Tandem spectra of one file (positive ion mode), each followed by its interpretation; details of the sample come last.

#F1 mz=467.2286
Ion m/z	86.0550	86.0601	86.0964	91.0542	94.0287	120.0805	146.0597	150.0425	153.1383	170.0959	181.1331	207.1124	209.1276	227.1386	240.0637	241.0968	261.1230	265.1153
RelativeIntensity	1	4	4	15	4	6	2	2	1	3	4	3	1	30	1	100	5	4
assignment	-	C4H8NO+	C5H12N+	C7H7+	C5H4NO+	C8H10N+	-	-	-	-	-	-	-	C11H19N2O3+	-	C14H13N2O2+	C14H17N2O3+	-
Interpretation: Likely formula C25H30N4O5 ([M+H]+, ion C25H31N4O5+). RT = 2.1 min

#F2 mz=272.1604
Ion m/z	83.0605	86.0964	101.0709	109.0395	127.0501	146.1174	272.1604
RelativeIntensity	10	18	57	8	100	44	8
assignment	C4H7N2+	C5H12N+	C4H9N2O+	C5H5N2O+	C5H7N2O2+	C7H16NO2+	precursor
Interpretation: Ion formula probably C12H22N3O4+. RT = 2.4 min

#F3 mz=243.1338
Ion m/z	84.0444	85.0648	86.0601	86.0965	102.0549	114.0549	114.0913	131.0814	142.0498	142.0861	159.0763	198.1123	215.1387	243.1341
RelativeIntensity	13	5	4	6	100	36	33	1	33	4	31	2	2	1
assignment	C4H6NO+	C5H9O+	-	C5H12N+	C4H8NO2+	C5H8NO2+	C6H12NO+	-	C6H8NO3+	-	C6H11N2O3+	-	-	precursor
Interpretation: Likely formula C11H18N2O4 ([M+H]+, ion C11H19N2O4+). Class: Carboxylic acids and derivatives. RT = 2.1 min

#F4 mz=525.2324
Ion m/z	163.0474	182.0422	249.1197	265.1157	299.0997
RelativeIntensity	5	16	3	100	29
assignment	C6H8N2NaO2+	C6H9NNaO4+	-	C11H18N2NaO4+	-
Interpretation: Ion formula probably C25H34N4NaO7+. Another ion of the same compound would help confirm this. RT = 2.1 min

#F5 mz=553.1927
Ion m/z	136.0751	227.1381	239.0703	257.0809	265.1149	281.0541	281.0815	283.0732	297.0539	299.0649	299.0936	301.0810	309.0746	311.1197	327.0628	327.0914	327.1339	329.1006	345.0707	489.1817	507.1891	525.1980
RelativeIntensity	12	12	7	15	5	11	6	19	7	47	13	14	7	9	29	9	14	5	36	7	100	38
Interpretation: Losses from the precursor: CO to 525.1980. Tentative formulas, best first: C27H29N4O9+ (score 0.41, explains 93%). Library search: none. RT = 2.0 min

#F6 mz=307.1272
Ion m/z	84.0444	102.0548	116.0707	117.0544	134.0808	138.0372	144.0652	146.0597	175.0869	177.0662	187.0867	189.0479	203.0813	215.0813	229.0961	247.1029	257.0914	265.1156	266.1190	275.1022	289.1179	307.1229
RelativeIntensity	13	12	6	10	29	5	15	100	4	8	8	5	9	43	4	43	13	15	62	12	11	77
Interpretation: Losses from the precursor: C2H2O to 265.1156. Fragments with one fitting formula: 144.0652 C6H10NO3+, 134.0808 C5H12NO3+, 117.0544 C5H9O3+, 116.0707 C5H10NO2+, 102.0548 C4H8NO2+, 84.0444 C4H6NO+. No formula scored well. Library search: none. RT = 2.3 min

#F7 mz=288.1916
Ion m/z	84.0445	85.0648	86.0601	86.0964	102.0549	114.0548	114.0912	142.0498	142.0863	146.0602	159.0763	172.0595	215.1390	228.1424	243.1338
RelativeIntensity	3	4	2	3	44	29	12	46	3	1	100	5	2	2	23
assignment	-	C5H9O+	-	-	C4H8NO2+	C5H8NO2+	C6H12NO+	C6H8NO3+	-	-	C6H11N2O3+	C7H10NO4+	-	-	C11H19N2O4+
Interpretation: Ion formula probably C13H26N3O4+. RT = 2.1 min

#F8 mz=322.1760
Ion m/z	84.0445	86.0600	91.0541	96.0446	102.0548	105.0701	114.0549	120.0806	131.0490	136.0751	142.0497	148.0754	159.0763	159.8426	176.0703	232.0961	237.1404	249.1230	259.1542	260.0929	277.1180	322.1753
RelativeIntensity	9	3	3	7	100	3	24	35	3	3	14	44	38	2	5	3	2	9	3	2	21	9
assignment	C4H6NO+	-	-	C5H6NO+	C4H8NO2+	-	C5H8NO2+	C8H10N+	-	-	C6H8NO3+	C9H10NO+	C6H11N2O3+	-	C10H10NO2+	-	-	C13H17N2O3+	-	-	C14H17N2O4+	precursor
Interpretation: Likely formula C16H23N3O4 ([M+H]+, ion C16H24N3O4+). Class: Carboxylic acids and derivatives. RT = 2.4 min.
Possible structures for C16H23N3O4 [M+H]+ (probability): CN(C)C(=O)C(Cc1ccccc1)NC(=O)C1NCC(O)C1O (in silico), p=0.15; CCNC(=O)C(Cc1ccccc1)NC(=O)C(N)CCC(=O)O (in silico), p=0.03; other, p=0.82

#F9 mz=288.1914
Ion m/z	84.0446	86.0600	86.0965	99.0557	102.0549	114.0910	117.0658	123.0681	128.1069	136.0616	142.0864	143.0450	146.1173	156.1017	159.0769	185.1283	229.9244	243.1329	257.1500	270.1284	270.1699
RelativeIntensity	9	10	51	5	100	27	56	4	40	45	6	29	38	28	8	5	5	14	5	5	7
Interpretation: Losses from the precursor: C2H7N to 243.1329. Fragments with one fitting formula: 156.1017 C8H14NO2+, 146.1173 C7H16NO2+, 143.0450 C5H7N2O3+, 142.0864 C7H12NO2+, 136.0616 C5H6N5+, 128.1069 C7H14NO+, 117.0658 C4H9N2O2+, 114.0910 C6H12NO+, 102.0549 C4H8NO2+, 86.0965 C5H12N+, 86.0600 C4H8NO+, 84.0446 C4H6NO+. Possible markers: 136.0616 (protonated adenine), 86.0965 (leucine or isoleucine immonium). Tentative formulas, best first: C13H26N3O4+ (score 0.41, explains 84%). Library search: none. RT = 2.4 min

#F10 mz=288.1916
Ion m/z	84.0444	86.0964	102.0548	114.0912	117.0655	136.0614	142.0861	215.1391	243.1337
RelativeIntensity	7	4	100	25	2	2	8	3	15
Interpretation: Losses from the precursor: C2H7N to 243.1337. Tentative formulas, best first: C13H26N3O4+ (score 0.80, explains 95%). The first would be C13H25N3O4 as [M+H]+. If C13H26N3O4+: peaks explained: 243.1337 C11H19N2O4+, 142.0861 C7H12NO2+, 114.0912 C6H12NO+, 102.0548 C4H8NO2+, 84.0444 C4H6NO+. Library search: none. RT = 2.3 min

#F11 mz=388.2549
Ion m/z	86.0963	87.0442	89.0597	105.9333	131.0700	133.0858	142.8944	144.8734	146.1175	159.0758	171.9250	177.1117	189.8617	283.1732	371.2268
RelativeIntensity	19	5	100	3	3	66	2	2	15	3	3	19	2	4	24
assignment	-	C4H7O2+	C4H9O2+ (piece *CCOCCO)	-	-	C6H13O3+ (piece *CCOCCOCCO)	-	-	-	-	-	C8H17O4+ (piece *CCOCCOCCOCCO)	-	-	C16H35O9+
Interpretation: Likely Octaethylene glycol, OCCOCCOCCOCCOCCOCCOCCOCCO (C16H34O9, [M+NH4]+). Class: Organooxygen compounds. RT = 2.1 min.
Possible structures for C16H34O9 [M+NH4]+ (probability): Octaethylene glycol, OCCOCCOCCOCCOCCOCCOCCOCCO, p=0.89; other, p=0.11

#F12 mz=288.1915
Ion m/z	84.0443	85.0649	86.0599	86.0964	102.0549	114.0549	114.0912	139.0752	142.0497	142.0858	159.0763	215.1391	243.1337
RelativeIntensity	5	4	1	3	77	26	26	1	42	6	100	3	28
assignment	C4H6NO+	C5H9O+	-	-	C4H8NO2+	C5H8NO2+	C6H12NO+	-	C6H8NO3+	C7H12NO2+	C6H11N2O3+	-	C11H19N2O4+
Interpretation: Ion formula probably C13H26N3O4+. RT = 2.2 min

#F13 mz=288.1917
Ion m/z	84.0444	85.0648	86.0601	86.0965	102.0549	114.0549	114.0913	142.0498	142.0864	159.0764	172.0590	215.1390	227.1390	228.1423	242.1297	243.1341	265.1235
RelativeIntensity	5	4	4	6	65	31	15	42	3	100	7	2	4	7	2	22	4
assignment	C4H6NO+	-	-	C5H12N+	C4H8NO2+	C5H8NO2+	C6H12NO+	C6H8NO3+	-	C6H11N2O3+	-	-	C11H19N2O3+	-	-	C11H19N2O4+	-
Interpretation: Ion formula probably C13H26N3O4+. RT = 2.0 min

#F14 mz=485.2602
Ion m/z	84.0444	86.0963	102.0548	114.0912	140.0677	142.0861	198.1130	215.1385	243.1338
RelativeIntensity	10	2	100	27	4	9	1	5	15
assignment	C4H6NO+	-	C4H8NO2+	C6H12NO+	-	C7H12NO2+	-	C10H19N2O3+	C11H19N2O4+
Interpretation: Ion formula probably C22H37N4O8+. Class: Carboxylic acids and derivatives. RT = 2.3 min

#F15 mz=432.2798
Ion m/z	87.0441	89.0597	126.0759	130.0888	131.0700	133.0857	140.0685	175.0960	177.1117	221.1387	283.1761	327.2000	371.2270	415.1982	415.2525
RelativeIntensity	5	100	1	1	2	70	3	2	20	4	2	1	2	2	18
assignment	C4H7O2+	C4H9O2+ (piece *CCOCCO)	-	-	-	C6H13O3+ (piece *CCOCCOCCO)	-	-	C8H17O4+ (piece *CCOCCOCCOCCO)	-	-	-	-	-	C18H39O10+
Interpretation: Likely Nonaethylene glycol, OCCOCCOCCOCCOCCOCCOCCOCCOCCO (C18H38O10, [M+NH4]+). Class: Organooxygen compounds. RT = 2.3 min.
Possible structures for C18H38O10 [M+NH4]+ (probability): Nonaethylene glycol, OCCOCCOCCOCCOCCOCCOCCOCCOCCO, p=0.88; other, p=0.12

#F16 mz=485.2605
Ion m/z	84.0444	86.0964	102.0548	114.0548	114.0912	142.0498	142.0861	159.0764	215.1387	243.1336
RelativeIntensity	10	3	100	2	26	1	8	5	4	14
assignment	C4H6NO+	-	C4H8NO2+	-	C6H12NO+	-	C7H12NO2+	C6H11N2O3+	-	C11H19N2O4+
Interpretation: Ion formula probably C22H37N4O8+. Class: Carboxylic acids and derivatives. RT = 2.2 min

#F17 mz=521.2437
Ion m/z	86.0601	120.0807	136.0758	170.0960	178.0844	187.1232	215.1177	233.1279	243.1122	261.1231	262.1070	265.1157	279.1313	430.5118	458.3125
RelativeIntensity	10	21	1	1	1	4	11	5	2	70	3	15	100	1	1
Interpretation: The ion at 261.1231 would be the monomer if this is a proton-bound dimer. Fragments with one fitting formula: 120.0807 C8H10N+, 86.0601 C4H8NO+. Possible markers: 120.0807 (phenylalanine immonium). No formula scored well. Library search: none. RT = 2.3 min

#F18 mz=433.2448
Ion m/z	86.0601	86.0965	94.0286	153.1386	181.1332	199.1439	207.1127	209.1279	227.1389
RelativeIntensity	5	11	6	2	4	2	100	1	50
assignment	C4H8NO+	C5H12N+	C5H4NO+	-	C10H17N2O+	-	C11H15N2O2+	-	C11H19N2O3+
Interpretation: Likely formula C22H32N4O5 ([M+H]+, ion C22H33N4O5+). Class: Carboxylic acids and derivatives. RT = 1.9 min

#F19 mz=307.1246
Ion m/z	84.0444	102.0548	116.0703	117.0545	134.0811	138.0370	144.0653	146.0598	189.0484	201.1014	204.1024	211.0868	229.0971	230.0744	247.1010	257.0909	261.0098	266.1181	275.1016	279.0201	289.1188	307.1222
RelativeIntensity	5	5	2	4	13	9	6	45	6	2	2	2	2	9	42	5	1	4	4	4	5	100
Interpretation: Fragments with one fitting formula: 144.0653 C6H10NO3+, 134.0811 C5H12NO3+, 117.0545 C5H9O3+, 102.0548 C4H8NO2+, 84.0444 C4H6NO+. No formula scored well. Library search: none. RT = 2.3 min

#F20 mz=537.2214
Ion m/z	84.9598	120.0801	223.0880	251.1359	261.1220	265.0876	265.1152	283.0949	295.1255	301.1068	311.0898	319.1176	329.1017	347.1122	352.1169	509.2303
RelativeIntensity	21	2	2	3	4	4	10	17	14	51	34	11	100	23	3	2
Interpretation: Tentative formulas, best first: C22H38N2O11P+ (score 0.19, explains 90%). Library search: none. RT = 2.0 min

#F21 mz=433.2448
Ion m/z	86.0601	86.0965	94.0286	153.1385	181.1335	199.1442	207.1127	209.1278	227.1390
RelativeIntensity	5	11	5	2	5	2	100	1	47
assignment	C4H8NO+	C5H12N+	C5H4NO+	-	C10H17N2O+	-	C11H15N2O2+	-	C11H19N2O3+
Interpretation: Likely formula C22H32N4O5 ([M+H]+, ion C22H33N4O5+). Class: Carboxylic acids and derivatives. RT = 2.0 min

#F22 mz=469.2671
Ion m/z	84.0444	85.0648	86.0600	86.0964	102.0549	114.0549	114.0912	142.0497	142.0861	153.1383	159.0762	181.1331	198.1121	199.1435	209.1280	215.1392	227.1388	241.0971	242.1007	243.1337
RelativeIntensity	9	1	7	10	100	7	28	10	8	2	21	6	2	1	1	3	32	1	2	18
assignment	C4H6NO+	-	C4H8NO+	C5H12N+	C4H8NO2+	C5H8NO2+	C6H12NO+	C6H8NO3+	C7H12NO2+	-	C6H11N2O3+	C10H17N2O+	-	-	-	-	C11H19N2O3+	-	-	C11H19N2O4+
Interpretation: Ion formula probably C22H37N4O7+. RT = 2.1 min

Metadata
MS platform: Q Exactive
Sample: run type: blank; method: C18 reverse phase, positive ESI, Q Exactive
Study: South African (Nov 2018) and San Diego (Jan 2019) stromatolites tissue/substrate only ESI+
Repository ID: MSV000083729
